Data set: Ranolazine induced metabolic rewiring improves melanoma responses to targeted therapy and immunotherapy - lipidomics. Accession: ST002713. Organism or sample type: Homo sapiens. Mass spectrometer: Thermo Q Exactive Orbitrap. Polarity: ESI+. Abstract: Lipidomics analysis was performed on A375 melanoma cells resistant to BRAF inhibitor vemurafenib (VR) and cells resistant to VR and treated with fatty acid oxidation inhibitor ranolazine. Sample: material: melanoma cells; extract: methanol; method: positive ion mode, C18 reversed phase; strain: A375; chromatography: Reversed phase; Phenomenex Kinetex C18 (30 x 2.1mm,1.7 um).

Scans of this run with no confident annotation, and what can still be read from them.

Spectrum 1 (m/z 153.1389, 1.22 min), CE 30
strong (>30%): 153.1387 [precursor]
medium (5-30%): 111.0808 93.0703 [C7H9+ loss of C2H8N2] 107.0858 [C8H11+ loss of CH6N2] 135.0809 108.0814 [C7H10N+ loss of C2H7N]
weak (<5%): 59.0612 [C2H7N2+ loss of C7H10] 125.0965 95.0497 79.0552 [C6H7+ loss of C3H10N2] 81.0702 [C6H9+ loss of C3H8N2] 95.0861 [C7H11+ loss of C2H6N2] 124.0999 55.0183
Annotation: Ion formula probably C9H17N2+. The spectrum may be mixed.

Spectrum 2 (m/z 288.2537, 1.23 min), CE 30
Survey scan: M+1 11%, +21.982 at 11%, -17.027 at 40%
strong (>30%): 106.0867 [C4H12NO2+ loss of C12H22O] 88.0763 [C4H10NO+] 288.2539 [precursor] 92.1019 280.9796
medium (5-30%): 275.8803 53.9013
Annotation: Likely Lauryl diethanolamide, CCCCCCCCCCCC(=O)N(CCO)CCO or a close isomer (C16H33NO3, [M+H]+). Class: Fatty Acyls. A better scan would help confirm this.
Possible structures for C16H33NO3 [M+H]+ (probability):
Lauryl diethanolamide, CCCCCCCCCCCC(=O)N(CCO)CCO, p=0.44
something else, p=0.56

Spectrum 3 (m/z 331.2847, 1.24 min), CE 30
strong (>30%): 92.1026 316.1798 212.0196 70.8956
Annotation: Composition C19H39O4+; not identified further. A better scan would help confirm this. Much of the strong signal is not assigned to this ion. The spectrum may be mixed.

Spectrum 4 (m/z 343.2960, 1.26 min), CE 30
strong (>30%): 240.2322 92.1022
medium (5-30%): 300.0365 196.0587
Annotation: Ion formula probably C19H39N2O3+. The spectrum may be mixed.

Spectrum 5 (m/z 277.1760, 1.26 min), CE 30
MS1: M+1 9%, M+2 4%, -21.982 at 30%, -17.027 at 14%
strong (>30%): 277.1761 [precursor] 174.1125 [C8H16NO3+ loss of C4H9NO2] 130.0863 [C6H12NO2+ loss of C6H13NO3]
medium (5-30%): 100.0764 [C5H10NO+ loss of C7H15NO4] 244.2249 112.0762 [C6H10NO+ loss of C6H15NO4]
Annotation: Ion formula probably C12H25N2O5+.

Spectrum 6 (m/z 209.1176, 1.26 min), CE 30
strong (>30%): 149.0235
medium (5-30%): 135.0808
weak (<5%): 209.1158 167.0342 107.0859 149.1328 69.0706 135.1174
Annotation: Composition C12H17O3+; not identified further. A better scan would help confirm this. Much of the strong signal is not assigned to this ion. The spectrum may be mixed.

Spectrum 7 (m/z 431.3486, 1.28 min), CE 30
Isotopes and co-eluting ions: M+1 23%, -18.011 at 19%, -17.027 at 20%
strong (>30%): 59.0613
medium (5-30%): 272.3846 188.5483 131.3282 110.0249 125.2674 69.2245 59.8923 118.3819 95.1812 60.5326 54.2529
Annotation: Ion formula probably C23H47N2O5+. This ion alone may not settle the call. Much of the strong signal is not assigned to this ion.

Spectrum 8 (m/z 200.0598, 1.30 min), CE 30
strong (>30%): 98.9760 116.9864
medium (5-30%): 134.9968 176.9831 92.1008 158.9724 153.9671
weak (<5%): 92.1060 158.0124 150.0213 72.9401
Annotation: Probably not a sample metabolite as such: calcium adduct ion, CaC7H14NO3+. The spectrum may be mixed.

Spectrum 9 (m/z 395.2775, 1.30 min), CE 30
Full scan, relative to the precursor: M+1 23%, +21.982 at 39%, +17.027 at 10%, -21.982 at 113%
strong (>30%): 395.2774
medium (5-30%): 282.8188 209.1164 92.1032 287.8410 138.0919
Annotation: Ion formula probably C21H40NaO5+. This ion alone may not settle the call.

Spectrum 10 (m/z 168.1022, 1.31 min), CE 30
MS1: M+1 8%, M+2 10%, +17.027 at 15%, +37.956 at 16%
strong (>30%): 109.0654 [C7H9O+ loss of C2H5NO] 168.1021 [precursor] 126.0917 [C7H12NO+ loss of C2H2O]
medium (5-30%): 123.0811 [C8H11O+ loss of CH3NO] 150.0266 151.0760 [C9H11O2+ loss of NH3] 92.1059 92.1005 81.0706 [C6H9+ loss of C3H5NO2] 108.0808 [C7H10N+ loss of C2H4O2] 108.0904 116.9919
Annotation: C9H14NO2+; most likely C9H13NO2 as [M+H]+. No structure assigned.
Possible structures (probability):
Azaspirodecanedione, O=C1CC2(CCCC2)CC(=O)N1 as [M+H]+, p=0.48
p-Tolyl acetate, CC(=O)Oc1ccc(C)cc1 as [M+NH4]+, p=0.12
o-Tolyl acetate, CC(=O)Oc1ccccc1C as [M+NH4]+, p=0.04
something else, p=0.36

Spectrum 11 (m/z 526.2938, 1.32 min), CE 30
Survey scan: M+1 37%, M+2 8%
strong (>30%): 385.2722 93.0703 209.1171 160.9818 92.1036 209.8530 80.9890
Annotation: Ion formula probably C27H45NO7P+.

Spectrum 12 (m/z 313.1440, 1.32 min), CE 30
strong (>30%): 91.0548 [C7H7+] 149.0238 [C8H5O3+ loss of C11H16O]
medium (5-30%): 92.1035 95.0863 [C7H11+] 71.0862 [C5H11+] 109.1021 [C8H13+] 262.1989 123.1173 [C9H15+ loss of C10H6O4] 57.0708 [C4H9+] 52.9631
Annotation: Likely Benzyl butyl phthalate, CCCCOC(=O)c1ccccc1C(=O)OCc1ccccc1 or a close isomer (C19H20O4, [M+H]+). Class: Benzene and substituted derivatives. The spectrum may be mixed.
Possible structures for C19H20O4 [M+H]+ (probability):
Benzyl butyl phthalate, CCCCOC(=O)c1ccccc1C(=O)OCc1ccccc1, p=0.89
something else, p=0.11

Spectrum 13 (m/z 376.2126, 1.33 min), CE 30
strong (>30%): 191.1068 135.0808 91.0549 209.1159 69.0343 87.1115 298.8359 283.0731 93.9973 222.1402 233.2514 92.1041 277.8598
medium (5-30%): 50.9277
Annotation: [M+NH4]+ of C21H26O5, probably Bisphenol A (2,3-dihydroxypropyl) glycidyl ether, CC(C)(c1ccc(OCC(O)CO)cc1)c1ccc(OCC2CO2)cc1. The spectrum may be mixed.

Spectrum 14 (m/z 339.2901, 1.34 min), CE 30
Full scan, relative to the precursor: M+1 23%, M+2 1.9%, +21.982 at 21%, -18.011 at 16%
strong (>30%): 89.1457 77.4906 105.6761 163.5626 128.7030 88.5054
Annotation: Composition C21H39O3+; not identified further. A better scan would help confirm this. Much of the strong signal is not assigned to this ion.

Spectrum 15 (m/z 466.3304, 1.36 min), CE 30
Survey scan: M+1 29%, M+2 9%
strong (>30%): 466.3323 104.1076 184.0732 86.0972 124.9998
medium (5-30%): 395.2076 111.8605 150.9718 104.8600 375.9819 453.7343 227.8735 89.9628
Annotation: Tentatively the lipid LPC O-15:1 (C23H48NO6P, [M+H]+).

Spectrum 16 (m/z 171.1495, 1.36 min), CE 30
strong (>30%): 171.1492 [precursor] 89.0716 [C3H9N2O+ loss of C6H10] 72.0452 [C3H6NO+ loss of C6H13N]
medium (5-30%): 111.0810 [C7H11O+ loss of C2H8N2] 83.0861 [C6H11+ loss of C3H8N2O] 55.0552 [C4H7+ loss of C5H12N2O] 125.0961 [C8H13O+ loss of CH6N2] 111.0451 93.0707 [C7H9+ loss of C2H10N2O] 107.0856 [C8H11+ loss of CH8N2O] 104.0160 153.0911 109.0657 57.0707 [C4H9+ loss of C5H10N2O] 136.0275 69.0710 [C5H9+ loss of C4H10N2O] 137.0614
Annotation: Tentatively 3-Cyclohexyl-1,1-dimethylurea, CN(C)C(=O)NC1CCCCC1 (C9H18N2O, [M+H]+). The spectrum may be mixed.
Possible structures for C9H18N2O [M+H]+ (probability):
3-Cyclohexyl-1,1-dimethylurea, CN(C)C(=O)NC1CCCCC1, p=0.61
something else, p=0.39

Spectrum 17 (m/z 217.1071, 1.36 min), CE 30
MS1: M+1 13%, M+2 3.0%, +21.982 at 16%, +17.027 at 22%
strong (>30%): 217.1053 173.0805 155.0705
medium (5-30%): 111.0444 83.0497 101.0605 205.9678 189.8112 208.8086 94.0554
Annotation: Fragments with one fitting formula: 111.0444 C6H7O2+, 101.0605 C5H9O2+, 83.0497 C5H7O+. No formula scored well. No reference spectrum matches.

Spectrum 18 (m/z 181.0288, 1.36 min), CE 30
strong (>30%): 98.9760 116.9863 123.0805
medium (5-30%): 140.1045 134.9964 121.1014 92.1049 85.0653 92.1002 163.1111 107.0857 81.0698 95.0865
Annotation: Probably not a sample metabolite as such: calcium adduct ion, CaC6H9N2O2+. The spectrum may be mixed.

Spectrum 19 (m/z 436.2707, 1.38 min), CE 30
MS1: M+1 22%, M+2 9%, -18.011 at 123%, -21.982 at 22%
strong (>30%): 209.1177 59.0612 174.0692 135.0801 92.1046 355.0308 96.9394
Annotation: Composition C24H38NO6+; not identified further. A better scan would help confirm this.
